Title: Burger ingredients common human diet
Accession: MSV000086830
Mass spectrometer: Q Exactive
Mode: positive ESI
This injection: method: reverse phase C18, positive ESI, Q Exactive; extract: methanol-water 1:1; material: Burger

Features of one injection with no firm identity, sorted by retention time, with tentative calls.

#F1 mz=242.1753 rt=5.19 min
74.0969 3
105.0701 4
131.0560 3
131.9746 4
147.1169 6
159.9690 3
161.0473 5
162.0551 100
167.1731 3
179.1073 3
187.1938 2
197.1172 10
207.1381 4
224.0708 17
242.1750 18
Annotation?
Ion formula probably C13H24NO3+. Another ion of the same compound would help confirm this. Some main peaks are unassigned, so the spectrum may be mixed.

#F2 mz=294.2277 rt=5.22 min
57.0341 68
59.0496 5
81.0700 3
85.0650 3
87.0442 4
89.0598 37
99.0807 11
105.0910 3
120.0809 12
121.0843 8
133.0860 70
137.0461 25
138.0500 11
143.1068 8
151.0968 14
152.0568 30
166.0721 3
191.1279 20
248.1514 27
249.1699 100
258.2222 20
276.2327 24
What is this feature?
Mass differences fit C2H7N to 249.1699. By mass alone: 151.0968 C6H15O4+, 137.0461 C5H5N4O+, 133.0860 C6H13O3+, 89.0598 C4H9O2+, 59.0496 C3H7O+, 57.0341 C3H5O+. Formula candidates: C14H32NO5+, score 0.19. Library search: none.

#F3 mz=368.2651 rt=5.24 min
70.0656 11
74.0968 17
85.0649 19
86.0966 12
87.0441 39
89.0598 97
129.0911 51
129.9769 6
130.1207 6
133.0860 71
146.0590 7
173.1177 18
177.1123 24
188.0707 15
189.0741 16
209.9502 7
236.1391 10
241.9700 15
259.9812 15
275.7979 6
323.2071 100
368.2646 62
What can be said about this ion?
Likely formula C17H34O7 ([M+NH4]+, ion C17H38NO7+).
Peak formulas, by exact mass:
- m/z 368.2646 C17H38NO7+ precursor
- m/z 323.2071 C15H31O7+ loss of C2H7N
- m/z 177.1123 C8H17O4+
- m/z 173.1177 C9H17O3+
- m/z 133.0860 C6H13O3+
- m/z 129.0911 C7H13O2+
- m/z 89.0598 C4H9O2+
- m/z 87.0441 C4H7O2+
- m/z 85.0649 C5H9O+
Structure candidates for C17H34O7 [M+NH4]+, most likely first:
- C=CCOCCOCCOCCOCCOCCOCCOCC (24%)
- C=CCCCOCCOCCOCCOCCOCCOCCO (4%)
- none of these (72%)

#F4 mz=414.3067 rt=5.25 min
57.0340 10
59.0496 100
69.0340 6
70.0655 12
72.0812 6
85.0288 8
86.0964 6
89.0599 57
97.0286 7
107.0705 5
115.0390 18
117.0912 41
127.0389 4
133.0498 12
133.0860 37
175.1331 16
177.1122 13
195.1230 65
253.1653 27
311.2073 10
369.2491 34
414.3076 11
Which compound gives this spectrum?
Mass differences fit C2H7N to 369.2491. By mass alone: 133.0860 C6H13O3+, 133.0498 C5H9O4+, 117.0912 C6H13O2+, 115.0390 C5H7O3+, 107.0705 C4H11O3+, 97.0286 C5H5O2+, 89.0599 C4H9O2+, 86.0964 C5H12N+, 85.0288 C4H5O2+, 72.0812 C4H10N+, 70.0655 C4H8N+, 69.0340 C4H5O+, 59.0496 C3H7O+, 57.0340 C3H5O+. No confident formula. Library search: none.

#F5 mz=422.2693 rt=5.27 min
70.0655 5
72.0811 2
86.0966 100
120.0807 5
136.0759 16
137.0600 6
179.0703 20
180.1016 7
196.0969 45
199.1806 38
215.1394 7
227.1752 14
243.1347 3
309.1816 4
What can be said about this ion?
By mass alone: 136.0759 C8H10NO+, 120.0807 C8H10N+, 86.0966 C5H12N+. Formula candidates: C19H40N3O5S+, score 0.15. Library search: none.

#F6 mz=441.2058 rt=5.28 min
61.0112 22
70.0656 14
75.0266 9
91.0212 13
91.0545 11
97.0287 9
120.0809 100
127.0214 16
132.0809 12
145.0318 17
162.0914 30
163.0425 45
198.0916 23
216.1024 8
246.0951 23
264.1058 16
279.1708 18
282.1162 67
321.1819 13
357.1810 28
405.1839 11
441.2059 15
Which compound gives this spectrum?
Mass differences fit 2 H2O to 405.1839. Formula candidates: C21H33N2O6S+, score 0.63. If right, neutral C21H32N2O6S, [M+H]+. If C21H33N2O6S+: assigned ions: 405.1839 C21H29N2O4S+, 357.1810 C20H25N2O4+, 321.1819 C17H25N2O4+, 282.1162 C14H20NO3S+, 279.1708 C15H23N2O3+, 264.1058 C14H18NO2S+, 246.0951 C14H16NOS+, 216.1024 C13H14NO2+, 198.0916 C13H12NO+, 163.0425 C6H11O3S+, 162.0914 C10H12NO+, 145.0318 C6H9O2S+, 132.0809 C9H10N+, 127.0214 C6H7OS+, 120.0809 C8H10N+, 97.0287 C5H5O2+, 91.0545 C7H7+, 91.0212 C3H7OS+, 75.0266 C3H7S+, 70.0656 C4H8N+, 61.0112 C2H5S+. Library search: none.

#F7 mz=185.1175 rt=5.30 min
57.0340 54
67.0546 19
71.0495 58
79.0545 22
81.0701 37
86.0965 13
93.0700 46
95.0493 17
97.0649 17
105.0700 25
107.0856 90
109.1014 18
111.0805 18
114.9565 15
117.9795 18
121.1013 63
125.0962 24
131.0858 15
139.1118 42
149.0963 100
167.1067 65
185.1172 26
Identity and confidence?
Mass differences fit H2O to 167.1067, 2 H2O to 149.0963, CH2O2 to 139.1118, CH2O2 + H2O to 121.1013. By mass alone: 139.1118 C9H15O+, 125.0962 C8H13O+, 121.1013 C9H13+, 111.0805 C7H11O+, 109.1014 C8H13+, 107.0856 C8H11+, 97.0649 C6H9O+, 95.0493 C6H7O+, 93.0700 C7H9+, 81.0701 C6H9+, 79.0545 C6H7+, 71.0495 C4H7O+, 67.0546 C5H7+, 57.0340 C3H5O+. No confident formula. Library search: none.

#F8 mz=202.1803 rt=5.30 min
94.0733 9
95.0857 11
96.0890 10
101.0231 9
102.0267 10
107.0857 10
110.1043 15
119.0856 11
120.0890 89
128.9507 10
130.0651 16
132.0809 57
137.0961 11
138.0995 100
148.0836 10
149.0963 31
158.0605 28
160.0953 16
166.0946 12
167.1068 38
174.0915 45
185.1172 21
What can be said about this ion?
Ion formula probably C11H24NO2+. Some main peaks are unassigned, so the spectrum may be mixed.

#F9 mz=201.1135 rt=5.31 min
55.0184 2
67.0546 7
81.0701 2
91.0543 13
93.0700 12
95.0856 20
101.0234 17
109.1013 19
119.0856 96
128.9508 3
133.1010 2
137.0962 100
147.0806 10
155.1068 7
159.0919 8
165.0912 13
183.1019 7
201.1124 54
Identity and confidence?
Likely formula C10H16O4 ([M+H]+, ion C10H17O4+).
Peak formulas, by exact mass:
- m/z 201.1124 C10H17O4+ precursor
- m/z 183.1019 C10H15O3+ loss of H2O
- m/z 165.0912 C10H13O2+ loss of 2 H2O
- m/z 155.1068 C9H15O2+ loss of CH2O2
- m/z 147.0806 C10H11O+ loss of 3 H2O
- m/z 137.0962 C9H13O+ loss of CH2O2 + H2O
- m/z 119.0856 C9H11+ loss of CH6O4
- m/z 109.1013 C8H13+ loss of C2H4O4
- m/z 101.0234 C4H5O3+
- m/z 95.0856 C7H11+
- m/z 93.0700 C7H9+
- m/z 91.0543 C7H7+
- m/z 67.0546 C5H7+

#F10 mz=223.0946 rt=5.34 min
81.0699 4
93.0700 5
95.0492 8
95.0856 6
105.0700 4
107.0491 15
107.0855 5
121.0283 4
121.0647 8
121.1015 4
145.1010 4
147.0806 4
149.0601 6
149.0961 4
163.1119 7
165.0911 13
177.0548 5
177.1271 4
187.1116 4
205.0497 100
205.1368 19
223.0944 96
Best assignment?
The ion is C10H16NaO4+. Another ion of the same compound would help confirm this.

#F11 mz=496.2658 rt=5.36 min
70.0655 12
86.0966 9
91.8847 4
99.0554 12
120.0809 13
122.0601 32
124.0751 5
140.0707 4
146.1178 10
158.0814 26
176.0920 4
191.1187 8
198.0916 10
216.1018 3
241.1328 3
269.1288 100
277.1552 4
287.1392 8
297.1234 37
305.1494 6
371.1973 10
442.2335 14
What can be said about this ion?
Mass differences fit 3 H2O to 442.2335. By mass alone: 158.0814 C7H12NO3+, 146.1178 C7H16NO2+, 122.0601 C7H8NO+, 120.0809 C8H10N+, 99.0554 C4H7N2O+, 86.0966 C5H12N+, 70.0655 C4H8N+. Formula candidates: C24H38N3O8+, score 0.27. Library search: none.

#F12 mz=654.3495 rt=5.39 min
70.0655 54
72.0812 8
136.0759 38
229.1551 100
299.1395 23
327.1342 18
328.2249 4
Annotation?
Tentatively CC(C)CC(NC(=O)C1CCCN1C(=O)C(NC(=O)C(Cc1ccc(O)cc1)NC(=O)C(N)Cc1ccc(O)cc1)C(C)C)C(=O)O or a related isomer (C34H47N5O8, [M+H]+).
Peak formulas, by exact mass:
- m/z 327.1342 C18H19N2O4+
- m/z 299.1395 C17H19N2O3+
- m/z 229.1551 C11H21N2O3+
- m/z 136.0759 C8H10NO+
- m/z 72.0812 C4H10N+
- m/z 70.0655 C4H8N+
Structure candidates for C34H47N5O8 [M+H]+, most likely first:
- CC(C)CC(NC(=O)C1CCCN1C(=O)C(NC(=O)C(Cc1ccc(O)cc1)NC(=O)C(N)Cc1ccc(O)cc1)C(C)C)C(=O)O (22%)
- CCC(C)C(NC(=O)C1CCCN1C(=O)C(NC(=O)C(Cc1ccc(O)cc1)NC(=O)C(N)Cc1ccc(O)cc1)C(C)C)C(=O)O (in silico) (9%)
- none of these (69%)

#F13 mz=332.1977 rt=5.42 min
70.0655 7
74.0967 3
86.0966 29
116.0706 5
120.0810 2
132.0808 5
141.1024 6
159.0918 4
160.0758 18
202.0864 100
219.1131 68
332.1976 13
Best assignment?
Tentatively COC(=O)C(Cc1c[nH]c2ccccc12)NC(=O)C(N)CC(C)C or a related isomer (C18H25N3O3, [M+H]+). Likely class: Carboxylic acids and derivatives.
Peak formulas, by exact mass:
- m/z 332.1976 C18H26N3O3+ precursor
- m/z 219.1131 C12H15N2O2+
- m/z 202.0864 C12H12NO2+
- m/z 160.0758 C10H10NO+
- m/z 159.0918 C10H11N2+
- m/z 141.1024 C7H13N2O+
- m/z 132.0808 C9H10N+
- m/z 116.0706 C5H10NO2+
- m/z 86.0966 C5H12N+
- m/z 70.0655 C4H8N+
Structure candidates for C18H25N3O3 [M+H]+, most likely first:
- COC(=O)C(Cc1c[nH]c2ccccc12)NC(=O)C(N)CC(C)C (61%)
- CCC(C)C(N)C(=O)NC(Cc1c[nH]c2ccccc12)C(=O)OC (18%)
- none of these (21%)

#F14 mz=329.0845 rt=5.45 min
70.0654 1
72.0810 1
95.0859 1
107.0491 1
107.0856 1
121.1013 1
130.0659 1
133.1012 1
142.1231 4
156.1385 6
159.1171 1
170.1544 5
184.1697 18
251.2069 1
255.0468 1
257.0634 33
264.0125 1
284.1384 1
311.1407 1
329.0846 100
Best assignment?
No confident formula. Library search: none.

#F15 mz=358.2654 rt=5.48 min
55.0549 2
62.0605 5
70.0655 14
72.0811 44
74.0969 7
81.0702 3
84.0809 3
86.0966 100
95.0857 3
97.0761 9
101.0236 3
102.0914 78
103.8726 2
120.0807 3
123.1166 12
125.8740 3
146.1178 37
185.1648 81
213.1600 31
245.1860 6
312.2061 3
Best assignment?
By mass alone: 146.1178 C7H16NO2+, 123.1166 C9H15+, 102.0914 C5H12NO+, 97.0761 C5H9N2+, 86.0966 C5H12N+, 74.0969 C4H12N+, 72.0811 C4H10N+, 70.0655 C4H8N+, 62.0605 C2H8NO+. No confident formula. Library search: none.
